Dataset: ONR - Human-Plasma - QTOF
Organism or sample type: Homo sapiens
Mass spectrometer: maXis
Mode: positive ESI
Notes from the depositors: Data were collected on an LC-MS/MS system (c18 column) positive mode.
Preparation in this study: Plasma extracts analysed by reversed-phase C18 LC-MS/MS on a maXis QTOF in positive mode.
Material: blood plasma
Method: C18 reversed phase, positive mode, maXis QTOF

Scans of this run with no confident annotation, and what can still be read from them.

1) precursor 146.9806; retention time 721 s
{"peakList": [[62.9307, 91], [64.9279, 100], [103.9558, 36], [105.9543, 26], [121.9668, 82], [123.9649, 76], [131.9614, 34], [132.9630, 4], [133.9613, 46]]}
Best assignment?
Reads as inorganic or metal-containing ion.

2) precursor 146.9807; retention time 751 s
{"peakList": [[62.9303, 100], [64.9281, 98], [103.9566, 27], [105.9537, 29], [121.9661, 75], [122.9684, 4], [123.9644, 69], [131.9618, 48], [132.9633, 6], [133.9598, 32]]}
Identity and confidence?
Reads as inorganic or metal-containing ion.

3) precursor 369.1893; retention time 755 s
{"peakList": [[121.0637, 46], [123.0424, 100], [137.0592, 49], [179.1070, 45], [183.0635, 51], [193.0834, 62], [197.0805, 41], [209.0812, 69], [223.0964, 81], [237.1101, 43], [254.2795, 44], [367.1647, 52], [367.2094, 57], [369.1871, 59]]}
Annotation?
Best ion formula, uncertain: C17H30NaO7+. This scan alone may not settle the call.

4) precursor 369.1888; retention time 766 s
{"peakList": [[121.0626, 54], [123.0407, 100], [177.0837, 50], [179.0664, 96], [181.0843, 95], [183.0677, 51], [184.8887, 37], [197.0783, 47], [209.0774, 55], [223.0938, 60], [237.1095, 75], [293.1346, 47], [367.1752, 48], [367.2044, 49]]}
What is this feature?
Best ion formula, uncertain: C17H30NaO7+. This scan alone may not settle the call.

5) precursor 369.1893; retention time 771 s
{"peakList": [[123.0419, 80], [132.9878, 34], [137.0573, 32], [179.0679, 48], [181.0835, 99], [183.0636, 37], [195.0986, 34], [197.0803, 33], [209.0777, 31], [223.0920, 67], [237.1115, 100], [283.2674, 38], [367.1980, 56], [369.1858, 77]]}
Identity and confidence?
Likely formula C17H30O7 ([M+Na]+, ion C17H30NaO7+). This scan alone may not settle the call.
Peak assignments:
m/z 123.0419 C5H8NaO2+
m/z 137.0573 C6H10NaO2+
m/z 179.0679 C8H12NaO3+
m/z 181.0835 C8H14NaO3+
m/z 183.0636 C7H12NaO4+
m/z 195.0986 C9H16NaO3+
m/z 197.0803 C10H13O4+
m/z 209.0777 C9H14NaO4+
m/z 369.1858 C17H30NaO7+ precursor

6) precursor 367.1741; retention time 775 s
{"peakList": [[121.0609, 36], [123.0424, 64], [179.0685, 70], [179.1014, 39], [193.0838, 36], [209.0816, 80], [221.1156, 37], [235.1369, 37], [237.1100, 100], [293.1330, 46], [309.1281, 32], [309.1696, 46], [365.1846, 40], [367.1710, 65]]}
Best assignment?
Best ion formula, uncertain: C17H28NaO7+. This scan alone may not settle the call.
Peak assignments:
m/z 123.0424 C5H8NaO2+
m/z 179.0685 C8H12NaO3+
m/z 193.0838 C9H14NaO3+
m/z 209.0816 C11H13O4+
m/z 221.1156 C11H18NaO3+
m/z 237.1100 C11H18NaO4+
m/z 309.1696 C17H25O5+ loss of H3NaO2
m/z 367.1710 C17H28NaO7+ precursor

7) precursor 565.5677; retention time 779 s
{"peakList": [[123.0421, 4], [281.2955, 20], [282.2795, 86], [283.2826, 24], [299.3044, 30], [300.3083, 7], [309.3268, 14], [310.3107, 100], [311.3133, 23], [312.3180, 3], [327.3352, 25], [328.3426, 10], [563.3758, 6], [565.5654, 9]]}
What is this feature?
Best ion formula, uncertain: C36H73N2O2+. This spectrum alone may not be enough to confirm it.
Peak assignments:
m/z 281.2955 C18H37N2+
m/z 282.2795 C18H36NO+
m/z 299.3044 C18H39N2O+
m/z 309.3268 C20H41N2+
m/z 310.3107 C20H40NO+
m/z 565.5654 C36H73N2O2+ precursor
Ranked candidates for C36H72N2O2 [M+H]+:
N-[2-(hexadecanoylamino)ethyl]octadecanamide, CCCCCCCCCCCCCCCCCC(=O)NCCNC(=O)CCCCCCCCCCCCCCC, p=11%
CCCCCCCCCCCCCCCC(=O)NCCN(CC)C(=O)CCCCCCCCCCCCCCC (in silico), p=5%
other, p=84%

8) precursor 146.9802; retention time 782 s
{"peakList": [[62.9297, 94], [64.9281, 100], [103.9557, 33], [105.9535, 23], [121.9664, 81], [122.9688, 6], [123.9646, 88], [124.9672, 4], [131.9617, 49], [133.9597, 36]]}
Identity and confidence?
Reads as inorganic or metal-containing ion.

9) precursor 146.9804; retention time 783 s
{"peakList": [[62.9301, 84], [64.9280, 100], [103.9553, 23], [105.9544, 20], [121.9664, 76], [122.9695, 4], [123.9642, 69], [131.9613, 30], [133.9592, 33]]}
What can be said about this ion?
Reads as inorganic or metal-containing ion.

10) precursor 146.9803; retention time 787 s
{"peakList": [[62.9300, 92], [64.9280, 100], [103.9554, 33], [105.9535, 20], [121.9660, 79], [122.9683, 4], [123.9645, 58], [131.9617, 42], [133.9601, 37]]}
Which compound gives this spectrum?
Reads as inorganic or metal-containing ion.

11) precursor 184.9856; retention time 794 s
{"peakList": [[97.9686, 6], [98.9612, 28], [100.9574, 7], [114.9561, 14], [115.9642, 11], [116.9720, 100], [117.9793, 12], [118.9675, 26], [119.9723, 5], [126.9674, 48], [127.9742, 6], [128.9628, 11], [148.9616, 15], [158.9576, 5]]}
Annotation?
Reads as inorganic or metal-containing ion.

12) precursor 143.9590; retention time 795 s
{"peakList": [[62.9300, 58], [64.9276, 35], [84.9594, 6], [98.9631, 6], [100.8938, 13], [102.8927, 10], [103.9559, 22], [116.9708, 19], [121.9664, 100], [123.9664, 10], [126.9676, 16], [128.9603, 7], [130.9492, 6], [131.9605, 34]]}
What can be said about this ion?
Reads as inorganic or metal-containing ion.

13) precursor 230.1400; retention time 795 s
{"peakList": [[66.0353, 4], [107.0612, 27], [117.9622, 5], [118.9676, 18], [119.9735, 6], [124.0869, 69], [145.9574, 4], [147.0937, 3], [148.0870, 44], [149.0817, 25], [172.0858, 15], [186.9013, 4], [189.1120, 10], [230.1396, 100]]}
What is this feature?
Best ion formula, uncertain: C12H16N5+. This spectrum alone may not be enough to confirm it.
Peak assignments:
m/z 107.0612 C6H7N2+
m/z 124.0869 C6H10N3+
m/z 148.0870 C8H10N3+ loss of C4H6N2
m/z 149.0817 C7H9N4+ loss of C5H7N
m/z 230.1396 C12H16N5+ precursor
